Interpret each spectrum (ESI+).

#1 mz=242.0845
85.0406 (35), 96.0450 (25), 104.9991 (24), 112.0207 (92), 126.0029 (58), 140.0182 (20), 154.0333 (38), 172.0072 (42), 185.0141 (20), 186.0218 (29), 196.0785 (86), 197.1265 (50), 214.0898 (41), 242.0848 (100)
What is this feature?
Ion formula probably C11H16NO3S+. RT 176 s.

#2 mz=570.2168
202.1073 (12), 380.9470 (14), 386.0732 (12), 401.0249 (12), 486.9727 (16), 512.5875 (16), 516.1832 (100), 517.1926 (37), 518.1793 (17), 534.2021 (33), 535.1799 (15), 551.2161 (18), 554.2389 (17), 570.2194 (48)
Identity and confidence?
Losses from the precursor: H2O + NH3 to 535.1799, 3 H2O to 516.1832. RT 240 s.

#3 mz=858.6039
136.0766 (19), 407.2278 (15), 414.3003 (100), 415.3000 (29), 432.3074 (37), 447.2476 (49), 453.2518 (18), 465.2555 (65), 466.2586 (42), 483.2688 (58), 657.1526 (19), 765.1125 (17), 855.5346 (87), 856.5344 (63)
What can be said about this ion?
Small ions: 136.0766 C8H10NO+. Possible markers: 136.0766 (tyrosine immonium). RT 299 s.

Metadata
Source: Parabacteroides merdae
Instrument: maXis
Time: 72 h anaerobic incubation
Method: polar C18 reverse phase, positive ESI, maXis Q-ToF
Strain: Parabacteroides merdae CL03T12C32
Material: bacterial culture
Medium: fecal culture medium with bile salts
Extract: methanol
Study: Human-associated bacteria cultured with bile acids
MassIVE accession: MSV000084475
